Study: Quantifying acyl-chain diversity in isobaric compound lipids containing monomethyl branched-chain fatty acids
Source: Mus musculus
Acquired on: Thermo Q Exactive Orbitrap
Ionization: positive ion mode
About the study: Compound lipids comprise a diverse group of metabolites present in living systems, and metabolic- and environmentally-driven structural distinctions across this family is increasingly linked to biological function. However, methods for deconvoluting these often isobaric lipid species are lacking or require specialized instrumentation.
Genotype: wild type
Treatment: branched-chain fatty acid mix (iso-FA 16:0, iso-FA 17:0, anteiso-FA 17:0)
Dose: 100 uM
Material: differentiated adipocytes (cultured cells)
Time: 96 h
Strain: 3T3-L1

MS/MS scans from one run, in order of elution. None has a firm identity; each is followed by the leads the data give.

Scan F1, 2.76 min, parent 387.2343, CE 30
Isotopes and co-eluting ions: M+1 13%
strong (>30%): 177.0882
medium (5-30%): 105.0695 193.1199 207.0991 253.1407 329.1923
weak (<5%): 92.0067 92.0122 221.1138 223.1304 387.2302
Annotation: Ion formula probably C16H31N6O5+. This ion alone may not settle the call. Confidence 0.84.
Assigned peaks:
  m/z 387.2302 C16H31N6O5+ (precursor)
  m/z 329.1923 C13H25N6O4+ loss of C3H6O
  m/z 253.1407 C10H17N6O2+
  m/z 207.0991 C8H11N6O+
  m/z 193.1199 C8H13N6+
  m/z 177.0882 C7H9N6+
  m/z 105.0695 C8H9+

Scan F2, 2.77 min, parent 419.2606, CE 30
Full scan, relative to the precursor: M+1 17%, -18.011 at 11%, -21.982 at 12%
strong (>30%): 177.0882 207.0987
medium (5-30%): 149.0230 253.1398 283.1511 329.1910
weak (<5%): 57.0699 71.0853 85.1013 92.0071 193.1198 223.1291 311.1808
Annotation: [M+H]+ of C17H34N6O6; a weak lead is COCCN(COC)c1nc(N(CCOC)COC)nc(N(COC)COC)n1 or something close to it. Confidence 0.51.
Assigned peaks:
  m/z 283.1511 C13H21N3O4+•
  m/z 253.1398 C9H21N2O6+
  m/z 207.0987 C8H11N6O+
  m/z 177.0882 C7H9N6+
  m/z 149.0230 C8H5O3+
  m/z 71.0853 C5H11+
  m/z 57.0699 C4H9+
Structure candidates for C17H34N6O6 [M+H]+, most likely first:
  COCCN(COC)c1nc(N(CCOC)COC)nc(N(COC)COC)n1 (0.41)
  none of these (0.59)

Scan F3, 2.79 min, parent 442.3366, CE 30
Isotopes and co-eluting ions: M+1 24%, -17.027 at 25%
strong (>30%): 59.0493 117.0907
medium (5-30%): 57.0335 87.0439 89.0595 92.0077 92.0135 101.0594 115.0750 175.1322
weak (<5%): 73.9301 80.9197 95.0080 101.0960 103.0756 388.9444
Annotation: Likely PPG (7), CC(O)COC(C)COC(C)COC(C)COC(C)COC(C)COC(C)CO (C21H44O8, [M+NH4]+). Likely class: Organooxygen compounds. Confidence 0.83.
Assigned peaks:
  m/z 175.1322 C9H19O3+
  m/z 117.0907 C6H13O2+
  m/z 115.0750 C6H11O2+
  m/z 101.0594 C5H9O2+
  m/z 89.0595 C4H9O2+
  m/z 87.0439 C4H7O2+
  m/z 59.0493 C3H7O+
  m/z 57.0335 C3H5O+
Structure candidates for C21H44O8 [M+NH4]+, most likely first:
  PPG (7), CC(O)COC(C)COC(C)COC(C)COC(C)COC(C)COC(C)CO (0.83)
  CC(O)COCC(C)OCC(C)OCC(C)OCC(C)OCC(C)OCC(C)O (0.03)
  none of these (0.14)

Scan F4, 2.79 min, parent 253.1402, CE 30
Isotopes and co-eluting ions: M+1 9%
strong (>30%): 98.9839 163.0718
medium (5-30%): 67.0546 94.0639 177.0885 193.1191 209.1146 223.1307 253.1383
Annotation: Neutral losses: C2H4O2 to 193.1191. By mass alone: 67.0546 C5H7+. No formula scored well. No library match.

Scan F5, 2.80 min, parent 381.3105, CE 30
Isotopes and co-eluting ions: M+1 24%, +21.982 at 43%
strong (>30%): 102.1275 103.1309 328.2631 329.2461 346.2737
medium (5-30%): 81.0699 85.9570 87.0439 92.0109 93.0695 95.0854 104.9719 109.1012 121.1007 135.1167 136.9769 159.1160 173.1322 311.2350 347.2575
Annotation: Ion formula probably C22H41N2O3+. The call may need more than this one scan. Confidence 0.53.
Assigned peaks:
  m/z 346.2737 C22H36NO2+ loss of H2O + NH3
  m/z 328.2631 C22H34NO+ loss of 2 H2O + NH3
  m/z 173.1322 C13H17+
  m/z 159.1160 C12H15+
  m/z 135.1167 C10H15+
  m/z 121.1007 C9H13+
  m/z 109.1012 C8H13+
  m/z 102.1275 C6H16N+
  m/z 95.0854 C7H11+
  m/z 93.0695 C7H9+
  m/z 87.0439 C4H7O2+
  m/z 81.0699 C6H9+

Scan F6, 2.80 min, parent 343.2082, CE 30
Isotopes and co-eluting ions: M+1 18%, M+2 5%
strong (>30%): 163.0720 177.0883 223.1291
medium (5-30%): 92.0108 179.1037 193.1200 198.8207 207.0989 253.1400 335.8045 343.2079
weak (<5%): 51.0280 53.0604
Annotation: Ion formula probably C14H27N6O4+. Confidence 0.50.
Assigned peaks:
  m/z 343.2079 C14H27N6O4+ (precursor)
  m/z 253.1400 C10H17N6O2+ loss of C4H10O2
  m/z 223.1291 C9H15N6O+
  m/z 207.0989 C10H13N3O2+•
  m/z 193.1200 C8H13N6+
  m/z 179.1037 C7H11N6+
  m/z 177.0883 C7H9N6+
  m/z 163.0720 C6H7N6+

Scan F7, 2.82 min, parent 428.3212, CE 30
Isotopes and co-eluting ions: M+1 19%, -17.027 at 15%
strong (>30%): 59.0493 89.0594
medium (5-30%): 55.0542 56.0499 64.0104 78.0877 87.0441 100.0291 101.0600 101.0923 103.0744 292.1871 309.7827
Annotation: By mass alone: 89.0594 C4H9O2+, 87.0441 C4H7O2+, 59.0493 C3H7O+, 55.0542 C4H7+. Often a marker: 89.0594 (polyethylene glycol unit); isomers are possible. No formula scored well. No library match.

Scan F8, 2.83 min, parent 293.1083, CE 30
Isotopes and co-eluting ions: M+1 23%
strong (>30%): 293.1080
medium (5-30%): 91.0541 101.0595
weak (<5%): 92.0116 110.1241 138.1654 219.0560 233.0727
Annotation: By mass alone: 91.0541 C7H7+. Often a marker: 91.0541 (benzyl or tropylium); isomers are possible. Tentative formulas, best first: C9H17N4O7+ 0.08. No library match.

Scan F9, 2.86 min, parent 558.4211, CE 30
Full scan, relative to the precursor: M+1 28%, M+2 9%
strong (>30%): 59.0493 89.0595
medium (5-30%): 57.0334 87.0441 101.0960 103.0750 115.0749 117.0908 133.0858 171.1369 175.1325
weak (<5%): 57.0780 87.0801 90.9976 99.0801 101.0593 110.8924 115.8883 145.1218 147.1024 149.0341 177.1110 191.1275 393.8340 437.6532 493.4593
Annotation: Likely PPG (9), CC(O)COC(C)COC(C)COC(C)COC(C)COC(C)COC(C)COC(C)COC(C)CO (C27H56O10, [M+NH4]+). Likely class: Organooxygen compounds. Confidence 0.79.
Assigned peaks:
  m/z 177.1110 C8H17O4+
  m/z 175.1325 C9H19O3+
  m/z 171.1369 C10H19O2+
  m/z 133.0858 C6H13O3+
  m/z 117.0908 C6H13O2+
  m/z 115.0749 C6H11O2+
  m/z 103.0750 C5H11O2+
  m/z 101.0960 C6H13O+
  m/z 101.0593 C5H9O2+
  m/z 89.0595 C4H9O2+
  m/z 87.0441 C4H7O2+
  m/z 59.0493 C3H7O+
  m/z 57.0334 C3H5O+
Structure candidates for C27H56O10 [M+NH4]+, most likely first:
  PPG (9), CC(O)COC(C)COC(C)COC(C)COC(C)COC(C)COC(C)COC(C)COC(C)CO (0.79)
  none of these (0.21)

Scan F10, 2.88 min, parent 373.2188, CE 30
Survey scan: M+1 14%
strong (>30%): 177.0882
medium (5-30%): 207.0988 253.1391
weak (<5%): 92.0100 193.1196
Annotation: Ion formula probably C15H29N6O5+. Confidence 0.59.
Assigned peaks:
  m/z 207.0988 C10H13N3O2+•
  m/z 177.0882 C7H9N6+
Structure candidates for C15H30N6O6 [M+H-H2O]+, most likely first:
  Hexa(methoxymethyl)melamine, COCN(COC)c1nc(N(COC)COC)nc(N(COC)COC)n1 (0.26)
  none of these (0.74)

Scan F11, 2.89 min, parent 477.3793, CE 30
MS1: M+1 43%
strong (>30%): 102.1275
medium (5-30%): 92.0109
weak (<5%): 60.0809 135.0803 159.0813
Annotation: By mass alone: 102.1275 C6H16N+. Tentative formulas, best first: C27H49N4O3+ 0.19. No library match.

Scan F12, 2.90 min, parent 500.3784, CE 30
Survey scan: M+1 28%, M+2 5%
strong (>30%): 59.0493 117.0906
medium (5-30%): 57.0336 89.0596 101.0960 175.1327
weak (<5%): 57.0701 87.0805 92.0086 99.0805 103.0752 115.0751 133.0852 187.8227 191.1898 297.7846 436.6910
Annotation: Likely PPG (8), CC(O)COC(C)COC(C)COC(C)COC(C)COC(C)COC(C)COC(C)CO (C24H50O9, [M+NH4]+). Confidence 0.71.
Assigned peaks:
  m/z 175.1327 C9H19O3+
  m/z 117.0906 C6H13O2+
  m/z 101.0960 C6H13O+
  m/z 99.0805 C6H11O+
  m/z 89.0596 C4H9O2+
  m/z 59.0493 C3H7O+
  m/z 57.0336 C3H5O+
Structure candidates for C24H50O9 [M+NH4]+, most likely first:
  PPG (8), CC(O)COC(C)COC(C)COC(C)COC(C)COC(C)COC(C)COC(C)CO (0.71)
  CC(O)COC(C)COC(C)COC(C)COCC(C)OCC(C)OCC(C)OCC(C)O (0.06)
  none of these (0.23)

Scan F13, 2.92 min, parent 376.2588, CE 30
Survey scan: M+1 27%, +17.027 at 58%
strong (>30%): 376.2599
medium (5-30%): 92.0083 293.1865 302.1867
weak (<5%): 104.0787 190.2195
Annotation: Composition C21H34N3O3+; not identified further. This scan alone may not settle the call.

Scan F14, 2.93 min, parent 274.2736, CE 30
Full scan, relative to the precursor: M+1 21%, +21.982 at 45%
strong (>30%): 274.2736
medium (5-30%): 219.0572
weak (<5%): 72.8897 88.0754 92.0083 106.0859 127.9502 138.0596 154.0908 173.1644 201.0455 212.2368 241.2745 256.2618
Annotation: Composition C16H36NO2+; not identified further. This scan alone may not settle the call.

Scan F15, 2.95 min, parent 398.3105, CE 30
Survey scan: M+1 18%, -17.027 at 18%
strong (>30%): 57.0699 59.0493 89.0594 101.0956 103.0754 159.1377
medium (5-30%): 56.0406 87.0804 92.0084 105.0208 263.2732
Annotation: Ion C19H44NO7+, likely [M+NH4]+ of C19H40O7; structure open. Likely class: Organooxygen compounds. Confidence 0.82.
Assigned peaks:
  m/z 159.1377 C9H19O2+
  m/z 103.0754 C5H11O2+
  m/z 101.0956 C6H13O+
  m/z 89.0594 C4H9O2+
  m/z 87.0804 C5H11O+
  m/z 59.0493 C3H7O+
  m/z 57.0699 C4H9+
